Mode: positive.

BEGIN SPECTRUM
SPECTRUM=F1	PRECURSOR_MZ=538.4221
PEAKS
m=86.0966 h=195 C5H12N+
m=104.1071 h=999 C5H14NO+
m=105.1106 h=41
m=124.9997 h=187 C2H6O4P+
m=166.0622 h=41 C5H13NO3P+
m=184.0728 h=480
m=538.4219 h=755 C28H61NO6P+ precursor
END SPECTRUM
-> Likely formula C28H60NO6P ([M+H]+, ion C28H61NO6P+). Likely class: Glycerophospholipids. (p = 0.87). It comes off at 16.2 min.

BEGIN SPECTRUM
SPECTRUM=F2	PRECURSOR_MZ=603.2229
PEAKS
m=471.2179 h=28
m=472.2245 h=30
m=482.2094 h=31
m=484.1910 h=50 C33H26NO3+
m=488.2205 h=29 C33H30NO3+
m=497.1990 h=35 C32H25N4O2+
m=498.2053 h=320 C34H28NO3+
m=499.2113 h=305
m=500.2161 h=82
m=526.1990 h=35
m=527.2067 h=213 C33H27N4O3+ (C2H4O3 lost)
m=528.2073 h=63
m=529.1887 h=41 C32H25N4O4+ (C3H6O2 lost)
m=543.2009 h=27 C33H27N4O4+ (C2H4O2 lost)
m=603.2221 h=999 C35H31N4O6+ precursor
END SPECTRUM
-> Best ion formula, uncertain: C35H31N4O6+. (p = 0.57). It comes off at 16.3 min.
Candidates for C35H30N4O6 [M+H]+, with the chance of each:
- C=CC1=C(C)C2=NC1=CC1=C(C)C3=C(O)C(O)(C(=O)OC)C(=C4N=C(C=c5[nH]c(c(C=C)c5C)=C2)C(C)=C4C=CC(=O)O)C3=N1 (0.46)
- not listed (0.54)

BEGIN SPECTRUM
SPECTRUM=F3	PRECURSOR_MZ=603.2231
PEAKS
m=484.1884 h=40
m=488.2190 h=34 C31H28N4O2+•
m=497.1946 h=41
m=498.2049 h=325
m=499.2108 h=306
m=500.2167 h=92
m=501.2261 h=27
m=520.2131 h=34 C33H30NO5+ (C2HN3O lost)
m=527.2078 h=239 C33H27N4O3+ (C2H4O3 lost)
m=528.2115 h=78
m=529.1844 h=52 C32H25N4O4+ (C3H6O2 lost)
m=543.2023 h=29 C33H27N4O4+ (C2H4O2 lost)
m=603.2222 h=999 C35H31N4O6+ precursor
END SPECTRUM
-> Best ion formula, uncertain: C35H31N4O6+. (p = 0.57). It comes off at 16.3 min.
Candidates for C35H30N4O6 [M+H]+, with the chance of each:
- C=CC1=C(C)C2=NC1=CC1=C(C)C3=C(O)C(O)(C(=O)OC)C(=C4N=C(C=c5[nH]c(c(C=C)c5C)=C2)C(C)=C4C=CC(=O)O)C3=N1 (0.46)
- not listed (0.54)

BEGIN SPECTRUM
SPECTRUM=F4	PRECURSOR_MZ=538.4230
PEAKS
m=86.0966 h=189 C5H12N+
m=104.1068 h=999 C5H14NO+
m=105.1103 h=66
m=124.9999 h=187 C2H6O4P+
m=166.0630 h=44 C5H13NO3P+
m=184.0730 h=449
m=538.4218 h=745 C28H61NO6P+ precursor
END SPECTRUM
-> Likely formula C28H60NO6P ([M+H]+, ion C28H61NO6P+). Likely class: Glycerophospholipids. (p = 0.87). It comes off at 16.5 min.

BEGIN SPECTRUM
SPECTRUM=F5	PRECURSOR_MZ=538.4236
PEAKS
m=86.0965 h=215 C5H12N+
m=104.1069 h=999 C5H14NO+
m=105.1109 h=61
m=124.9999 h=196 C2H6O4P+
m=166.0624 h=55 C5H13NO3P+
m=184.0728 h=501
m=538.4205 h=779 C28H61NO6P+ precursor
END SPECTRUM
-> Likely formula C28H60NO6P ([M+H]+, ion C28H61NO6P+). Likely class: Glycerophospholipids. (p = 0.87). It comes off at 16.5 min.

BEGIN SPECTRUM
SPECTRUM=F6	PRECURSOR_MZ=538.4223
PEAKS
m=86.0968 h=161 C5H12N+
m=104.1069 h=999 C5H14NO+
m=105.1106 h=46
m=124.9997 h=217 C2H6O4P+
m=166.0629 h=55 C5H13NO3P+
m=184.0727 h=413
m=538.4216 h=718 C28H61NO6P+ precursor
END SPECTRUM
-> Likely formula C28H60NO6P ([M+H]+, ion C28H61NO6P+). Likely class: Glycerophospholipids. (p = 0.87). It comes off at 16.5 min.

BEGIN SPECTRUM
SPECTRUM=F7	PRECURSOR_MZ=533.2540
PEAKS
m=94.0654 h=32 C6H8N+
m=262.2529 h=187
m=263.2556 h=31
m=286.0680 h=55
m=471.2536 h=34 C32H31N4+ (CH2O3 lost)
m=500.2204 h=73 C32H28N4O2+•
m=501.2262 h=41 C32H29N4O2+ (CH4O lost)
m=505.2592 h=41 C32H33N4O2+ (CO lost)
m=515.2444 h=461 C33H31N4O2+ (H2O lost)
m=516.2466 h=174
m=518.4937 h=42
m=523.2872 h=42
m=533.2532 h=999 C33H33N4O3+ precursor
END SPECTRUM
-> Likely formula C33H32N4O3 ([M+H]+, ion C33H33N4O3+). Likely class: Tetrapyrroles and derivatives. This scan alone may not settle the call. (p = 0.75). It comes off at 16.7 min.

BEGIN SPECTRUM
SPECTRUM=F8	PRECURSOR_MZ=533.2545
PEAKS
m=252.0626 h=28
m=262.2522 h=120
m=286.0685 h=48
m=487.2481 h=33 C32H31N4O+ (CH2O2 lost)
m=500.2204 h=97 C32H28N4O2+•
m=501.2263 h=41
m=505.2600 h=55 C32H33N4O2+ (CO lost)
m=515.2448 h=507 C33H31N4O2+ (H2O lost)
m=516.2474 h=170
m=517.2510 h=30
m=518.4874 h=26
m=523.2876 h=27
m=533.2531 h=999 C33H33N4O3+ precursor
END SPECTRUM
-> Likely formula C33H32N4O3 ([M+H]+, ion C33H33N4O3+). Likely class: Tetrapyrroles and derivatives. This scan alone may not settle the call. (p = 0.75). It comes off at 16.7 min.

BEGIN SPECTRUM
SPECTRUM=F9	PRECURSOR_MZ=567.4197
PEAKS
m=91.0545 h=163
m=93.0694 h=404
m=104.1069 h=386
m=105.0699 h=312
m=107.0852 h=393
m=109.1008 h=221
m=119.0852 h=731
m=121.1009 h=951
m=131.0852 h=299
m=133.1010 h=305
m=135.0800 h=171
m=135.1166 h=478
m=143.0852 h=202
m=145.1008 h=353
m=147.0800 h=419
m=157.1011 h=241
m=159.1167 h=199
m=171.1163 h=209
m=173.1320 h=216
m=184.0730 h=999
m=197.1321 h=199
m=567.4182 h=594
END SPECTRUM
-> Small ions: 173.1320 C13H17+, 171.1163 C13H15+, 159.1167 C12H15+, 157.1011 C12H13+, 145.1008 C11H13+, 143.0852 C11H11+, 135.1166 C10H15+, 133.1010 C10H13+, 131.0852 C10H11+, 121.1009 C9H13+, 119.0852 C9H11+, 109.1008 C8H13+, 107.0852 C8H11+, 105.0699 C8H9+, 104.1069 C5H14NO+, 93.0694 C7H9+, 91.0545 C7H7+. It comes off at 16.8 min.

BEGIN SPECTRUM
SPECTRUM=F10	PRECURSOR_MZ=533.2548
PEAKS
m=237.1386 h=17
m=262.2528 h=38
m=456.2266 h=17
m=459.2552 h=24
m=461.2325 h=18
m=471.2540 h=42 C32H31N4+ (CH2O3 lost)
m=477.2636 h=24
m=485.1973 h=22
m=486.2050 h=33
m=487.2093 h=19
m=487.2490 h=56 C32H31N4O+ (CH2O2 lost)
m=490.2357 h=17
m=500.2196 h=133 C32H28N4O2+•
m=501.2246 h=58
m=502.2301 h=17
m=505.2597 h=67 C32H33N4O2+ (CO lost)
m=506.2625 h=24
m=515.2436 h=667 C33H31N4O2+ (H2O lost)
m=516.2471 h=200
m=517.2487 h=46
m=518.2321 h=27
m=533.2529 h=999 C33H33N4O3+ precursor
END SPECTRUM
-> Best ion formula, uncertain: C33H33N4O3+. (p = 0.60). It comes off at 16.9 min.

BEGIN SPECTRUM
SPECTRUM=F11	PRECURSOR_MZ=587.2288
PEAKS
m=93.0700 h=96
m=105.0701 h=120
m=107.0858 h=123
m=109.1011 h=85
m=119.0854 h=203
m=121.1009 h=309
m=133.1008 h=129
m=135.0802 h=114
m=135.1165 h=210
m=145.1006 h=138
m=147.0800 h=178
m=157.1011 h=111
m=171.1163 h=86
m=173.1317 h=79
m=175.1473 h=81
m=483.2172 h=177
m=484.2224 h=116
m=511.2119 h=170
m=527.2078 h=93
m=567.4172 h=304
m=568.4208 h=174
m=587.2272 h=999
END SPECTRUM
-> Precursor loses C2H4O2 to 527.2078. Small ions: 173.1317 C13H17+, 171.1163 C13H15+, 157.1011 C12H13+, 145.1006 C11H13+, 135.1165 C10H15+, 133.1008 C10H13+, 121.1009 C9H13+, 119.0854 C9H11+, 109.1011 C8H13+, 107.0858 C8H11+, 105.0701 C8H9+, 93.0700 C7H9+. It comes off at 16.9 min.

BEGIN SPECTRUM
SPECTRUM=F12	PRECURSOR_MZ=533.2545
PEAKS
m=239.1539 h=8
m=251.1532 h=11
m=262.2530 h=16
m=456.2328 h=14
m=471.1817 h=10
m=471.2543 h=30 C32H31N4+ (CH2O3 lost)
m=477.2622 h=18
m=485.1952 h=13
m=486.2040 h=22
m=487.2496 h=32 C32H31N4O+ (CH2O2 lost)
m=488.2556 h=13
m=489.2289 h=14
m=490.2350 h=12
m=500.2216 h=99 C32H28N4O2+•
m=501.2261 h=45
m=505.2596 h=57 C32H33N4O2+ (CO lost)
m=506.2646 h=18
m=515.2443 h=482 C33H31N4O2+ (H2O lost)
m=516.2471 h=150
m=517.2499 h=30
m=518.2303 h=24
m=533.2539 h=999 C33H33N4O3+ precursor
END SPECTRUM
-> Likely formula C33H32N4O3 ([M+H]+, ion C33H33N4O3+). (p = 0.78). It comes off at 16.9 min.

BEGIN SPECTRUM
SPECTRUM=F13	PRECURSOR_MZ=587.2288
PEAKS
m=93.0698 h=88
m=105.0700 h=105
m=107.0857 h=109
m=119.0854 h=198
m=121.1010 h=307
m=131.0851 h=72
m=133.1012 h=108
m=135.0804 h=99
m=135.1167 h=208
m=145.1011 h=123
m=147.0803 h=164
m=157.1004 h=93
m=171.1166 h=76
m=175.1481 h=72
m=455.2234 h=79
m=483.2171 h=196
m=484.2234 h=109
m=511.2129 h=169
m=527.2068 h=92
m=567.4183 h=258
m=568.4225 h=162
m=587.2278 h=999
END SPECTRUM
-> Precursor loses C2H4O2 to 527.2068. Small ions: 171.1166 C13H15+, 157.1004 C12H13+, 145.1011 C11H13+, 135.1167 C10H15+, 135.0804 C9H11O+, 133.1012 C10H13+, 131.0851 C10H11+, 121.1010 C9H13+, 119.0854 C9H11+, 107.0857 C8H11+, 105.0700 C8H9+, 93.0698 C7H9+. It comes off at 16.9 min.

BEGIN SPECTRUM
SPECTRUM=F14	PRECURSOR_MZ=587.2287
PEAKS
m=93.0699 h=125 C7H9+
m=105.0702 h=148 C8H9+
m=107.0854 h=158 C8H11+
m=109.1014 h=104 C8H13+
m=119.0857 h=242 C9H11+
m=121.1011 h=400 C9H13+
m=133.1012 h=143 C10H13+
m=135.0804 h=142 C9H11O+
m=135.1169 h=276 C10H15+
m=143.0854 h=102 C11H11+
m=145.1013 h=191 C11H13+
m=147.0805 h=221 C10H11O+
m=157.1011 h=134 C12H13+
m=161.0958 h=117 C11H13O+
m=173.1321 h=97 C13H17+
m=175.1478 h=120 C13H19+
m=483.2180 h=186
m=484.2254 h=114
m=511.2138 h=163 C33H27N4O2+ (C2H4O3 lost)
m=567.4191 h=383
m=568.4224 h=214
m=587.2286 h=999 C35H31N4O5+ precursor
END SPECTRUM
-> Best ion formula, uncertain: C35H31N4O5+. This scan alone may not settle the call. (p = 0.69). It comes off at 16.9 min.
Candidates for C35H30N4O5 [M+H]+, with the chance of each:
- C=CC1=C(C)c2cc3[nH]c(c(C=CC(=O)O)c3C)c3c4nc(cc5[nH]c(cc1n2)c(C)c5C=C)C(C)=C4C(=O)C3C(=O)OC (0.27)
- not listed (0.73)

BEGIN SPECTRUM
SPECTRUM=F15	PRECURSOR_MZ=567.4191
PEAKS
m=91.0544 h=156 C7H7+
m=93.0699 h=306 C7H9+
m=105.0699 h=375 C8H9+
m=107.0855 h=398 C8H11+
m=109.1016 h=205 C8H13+
m=119.0855 h=638 C9H11+
m=121.1012 h=999 C9H13+
m=131.0854 h=241 C10H11+
m=133.1009 h=318 C10H13+
m=135.0806 h=174 C9H11O+
m=135.1167 h=730 C10H15+
m=143.0850 h=186 C11H11+
m=145.1013 h=388 C11H13+
m=147.0801 h=385 C10H11O+
m=157.1013 h=284 C12H13+
m=159.0801 h=161 C11H11O+
m=159.1168 h=186 C12H15+
m=171.1170 h=183 C13H15+
m=173.1322 h=280 C13H17+
m=175.1477 h=186 C13H19+
m=197.1327 h=179 C15H17+
m=567.4191 h=789 C40H55O2+ precursor
END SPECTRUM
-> Best ion formula, uncertain: C40H55O2+. Likely class: Prenol lipids. (p = 0.70). It comes off at 17.0 min.
Candidates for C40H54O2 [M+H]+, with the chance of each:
- Eschscholtzxanthin, CC(C=CC=CC(C)=CC=CC(C)=CC=C1C(C)=CC(O)CC1(C)C)=CC=CC(C)=CC=C1C(C)=CC(O)CC1(C)C (0.21)
- CC(C=CC=C(C)C=CC1C(C)=CC=CC1(C)C)=CC=CC=C(C)C=CC=C(C)C(=O)CC1=C(C)CC(O)CC1(C)C (in silico) (0.03)
- not listed (0.76)

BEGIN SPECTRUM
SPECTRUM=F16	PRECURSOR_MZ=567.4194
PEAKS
m=91.0543 h=191 C7H7+
m=93.0702 h=370 C7H9+
m=95.0855 h=176 C7H11+
m=105.0699 h=397 C8H9+
m=107.0854 h=473 C8H11+
m=109.1011 h=241 C8H13+
m=119.0854 h=709 C9H11+
m=121.1010 h=999 C9H13+
m=131.0852 h=264 C10H11+
m=133.1010 h=310 C10H13+
m=135.0804 h=185 C9H11O+
m=135.1166 h=636 C10H15+
m=143.0853 h=228 C11H11+
m=145.1008 h=447 C11H13+
m=147.0802 h=492 C10H11O+
m=157.1010 h=310 C12H13+
m=159.1161 h=198 C12H15+
m=161.0957 h=167 C11H13O+
m=171.1165 h=189 C13H15+
m=173.1322 h=259 C13H17+
m=197.1322 h=175 C15H17+
m=567.4185 h=558 C40H55O2+ precursor
END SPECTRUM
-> Best ion formula, uncertain: C40H55O2+. Likely class: Prenol lipids. (p = 0.70). It comes off at 17.0 min.
Candidates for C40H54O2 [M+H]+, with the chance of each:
- Eschscholtzxanthin, CC(C=CC=CC(C)=CC=CC(C)=CC=C1C(C)=CC(O)CC1(C)C)=CC=CC(C)=CC=C1C(C)=CC(O)CC1(C)C (0.21)
- CC(C=CC=C(C)C=CC1C(C)=CC=CC1(C)C)=CC=CC=C(C)C=CC=C(C)C(=O)CC1=C(C)CC(O)CC1(C)C (in silico) (0.03)
- not listed (0.76)

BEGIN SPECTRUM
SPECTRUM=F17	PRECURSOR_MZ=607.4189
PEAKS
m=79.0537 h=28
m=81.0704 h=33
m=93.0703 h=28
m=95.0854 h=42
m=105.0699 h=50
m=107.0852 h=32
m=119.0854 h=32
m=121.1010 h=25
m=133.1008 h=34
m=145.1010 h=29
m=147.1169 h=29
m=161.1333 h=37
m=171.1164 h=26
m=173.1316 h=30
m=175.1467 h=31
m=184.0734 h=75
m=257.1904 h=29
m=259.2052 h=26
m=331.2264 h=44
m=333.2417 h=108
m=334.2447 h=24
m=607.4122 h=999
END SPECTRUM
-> Ranked ion formulas (unconfirmed): C35H59O8+, score 0.73. Top candidate: [M+H]+ of C35H58O8. Under C35H59O8+: fragments: 333.2417 C21H33O3+, 331.2264 C21H31O3+, 259.2052 C18H27O+, 257.1904 C18H25O+, 173.1316 C13H17+, 171.1164 C13H15+, 161.1333 C12H17+, 147.1169 C11H15+, 145.1010 C11H13+, 133.1008 C10H13+, 121.1010 C9H13+, 119.0854 C9H11+, 107.0852 C8H11+, 105.0699 C8H9+, 95.0854 C7H11+, 93.0703 C7H9+, 81.0704 C6H9+, 79.0537 C6H7+. It comes off at 17.0 min.

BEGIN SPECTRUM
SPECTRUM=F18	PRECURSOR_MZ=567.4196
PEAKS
m=91.0544 h=207 C7H7+
m=93.0701 h=396 C7H9+
m=105.0697 h=360 C8H9+
m=107.0857 h=536 C8H11+
m=109.1012 h=243 C8H13+
m=119.0852 h=653 C9H11+
m=121.1008 h=999 C9H13+
m=131.0855 h=333 C10H11+
m=133.1011 h=350 C10H13+
m=135.0804 h=192 C9H11O+
m=135.1165 h=641 C10H15+
m=143.0851 h=209 C11H11+
m=145.1011 h=468 C11H13+
m=147.0802 h=497 C10H11O+
m=157.1008 h=304 C12H13+
m=159.1163 h=191 C12H15+
m=171.1164 h=164 C13H15+
m=173.1321 h=224 C13H17+
m=175.1478 h=157 C13H19+
m=185.1319 h=157 C14H17+
m=197.1324 h=160 C15H17+
m=567.4182 h=549 C40H55O2+ precursor
END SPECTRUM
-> Best ion formula, uncertain: C40H55O2+. Likely class: Prenol lipids. (p = 0.70). It comes off at 17.0 min.
Candidates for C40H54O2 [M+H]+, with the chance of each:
- Eschscholtzxanthin, CC(C=CC=CC(C)=CC=CC(C)=CC=C1C(C)=CC(O)CC1(C)C)=CC=CC(C)=CC=C1C(C)=CC(O)CC1(C)C (0.21)
- CC(C=CC=C(C)C=CC1C(C)=CC=CC1(C)C)=CC=CC=C(C)C=CC=C(C)C(=O)CC1=C(C)CC(O)CC1(C)C (in silico) (0.03)
- not listed (0.76)

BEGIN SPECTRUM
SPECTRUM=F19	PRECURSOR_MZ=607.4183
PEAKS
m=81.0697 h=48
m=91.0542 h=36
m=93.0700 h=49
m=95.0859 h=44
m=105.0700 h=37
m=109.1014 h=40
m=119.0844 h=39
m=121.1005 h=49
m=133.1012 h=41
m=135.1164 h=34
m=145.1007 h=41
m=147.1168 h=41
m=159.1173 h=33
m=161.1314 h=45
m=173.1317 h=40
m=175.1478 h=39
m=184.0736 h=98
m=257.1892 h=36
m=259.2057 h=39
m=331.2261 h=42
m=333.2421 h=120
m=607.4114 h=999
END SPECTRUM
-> Ranked ion formulas (unconfirmed): C35H59O8+, score 0.66. Top candidate: [M+H]+ of C35H58O8. Under C35H59O8+: peaks explained: 333.2421 C21H33O3+, 331.2261 C21H31O3+, 259.2057 C18H27O+, 257.1892 C18H25O+, 175.1478 C13H19+, 173.1317 C13H17+, 159.1173 C12H15+, 147.1168 C11H15+, 145.1007 C11H13+, 135.1164 C10H15+, 133.1012 C10H13+, 121.1005 C9H13+, 109.1014 C8H13+, 105.0700 C8H9+, 95.0859 C7H11+, 93.0700 C7H9+, 91.0542 C7H7+, 81.0697 C6H9+. It comes off at 17.0 min.

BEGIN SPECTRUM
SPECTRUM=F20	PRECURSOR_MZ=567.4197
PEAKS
m=91.0537 h=196 C7H7+
m=93.0700 h=354 C7H9+
m=105.0700 h=374 C8H9+
m=107.0855 h=460 C8H11+
m=109.1010 h=222 C8H13+
m=119.0854 h=772 C9H11+
m=121.1012 h=999 C9H13+
m=131.0859 h=270 C10H11+
m=133.1009 h=292 C10H13+
m=135.0803 h=218 C9H11O+
m=135.1170 h=640 C10H15+
m=143.0850 h=182 C11H11+
m=145.1011 h=416 C11H13+
m=147.0804 h=482 C10H11O+
m=157.1006 h=331 C12H13+
m=159.1167 h=188 C12H15+
m=169.1008 h=168 C13H13+
m=171.1165 h=174 C13H15+
m=173.1325 h=252 C13H17+
m=184.0726 h=191
m=197.1322 h=180 C15H17+
m=567.4177 h=502 C40H55O2+ precursor
END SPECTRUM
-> Best ion formula, uncertain: C40H55O2+. Likely class: Prenol lipids. (p = 0.70). It comes off at 17.1 min.
Candidates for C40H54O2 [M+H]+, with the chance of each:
- Eschscholtzxanthin, CC(C=CC=CC(C)=CC=CC(C)=CC=C1C(C)=CC(O)CC1(C)C)=CC=CC(C)=CC=C1C(C)=CC(O)CC1(C)C (0.21)
- CC(C=CC=C(C)C=CC1C(C)=CC=CC1(C)C)=CC=CC=C(C)C=CC=C(C)C(=O)CC1=C(C)CC(O)CC1(C)C (in silico) (0.03)
- not listed (0.76)

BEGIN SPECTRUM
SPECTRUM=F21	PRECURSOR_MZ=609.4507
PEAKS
m=81.0700 h=200 C6H9+
m=91.0544 h=167 C7H7+
m=93.0699 h=198 C7H9+
m=95.0857 h=208 C7H11+
m=105.0696 h=233 C8H9+
m=107.0856 h=153 C8H11+
m=109.1015 h=129 C8H13+
m=119.0847 h=201 C9H11+
m=121.1013 h=146 C9H13+
m=133.1007 h=190 C10H13+
m=135.1170 h=161 C10H15+
m=147.1163 h=167 C11H15+
m=159.1162 h=171 C12H15+
m=161.1319 h=303 C12H17+
m=173.1323 h=152 C13H17+
m=175.1478 h=135 C13H19+
m=184.0719 h=149
m=241.1954 h=145 C18H25+
m=259.2049 h=212 C18H27O+
m=333.2424 h=449 C21H33O3+
m=607.4122 h=999
m=609.4498 h=799 C39H61O5+ precursor
END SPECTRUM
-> Ion formula C39H61O5+; adduct and structure open. (p = 0.95). It comes off at 17.1 min.

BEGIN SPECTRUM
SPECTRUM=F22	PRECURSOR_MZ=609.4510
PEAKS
m=79.0539 h=127 C6H7+
m=81.0699 h=133 C6H9+
m=91.0544 h=156 C7H7+
m=93.0704 h=196 C7H9+
m=95.0855 h=254 C7H11+
m=105.0700 h=209 C8H9+
m=107.0857 h=131 C8H11+
m=119.0852 h=214 C9H11+
m=121.1003 h=217 C9H13+
m=131.0850 h=158 C10H11+
m=133.1010 h=193 C10H13+
m=135.1164 h=130 C10H15+
m=159.1170 h=153 C12H15+
m=161.1322 h=270 C12H17+
m=171.1161 h=145 C13H15+
m=175.1472 h=158 C13H19+
m=184.0731 h=164
m=241.1943 h=207 C18H25+
m=259.2046 h=241 C18H27O+
m=333.2416 h=549 C21H33O3+
m=607.4112 h=889
m=609.4486 h=999 C39H61O5+ precursor
END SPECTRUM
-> Ion formula C39H61O5+; adduct and structure open. (p = 0.91). It comes off at 17.1 min.

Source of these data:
Source: Orbicella faveolata
Acquired on: impact II
Preparation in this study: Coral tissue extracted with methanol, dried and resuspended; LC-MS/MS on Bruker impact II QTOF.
Study design: Extracts of the stony coral Orbicella faveolata collected in the field at several reef sites and seasons, comparing corals healthy or affected by stony coral tissue loss disease (SCTLD). Some diseased corals were treated with amoxicillin, epoxy or both. The study explores metabolome differences linked to disease state and treatment.
Time: Winter
Material: coral tissue extract
Dataset: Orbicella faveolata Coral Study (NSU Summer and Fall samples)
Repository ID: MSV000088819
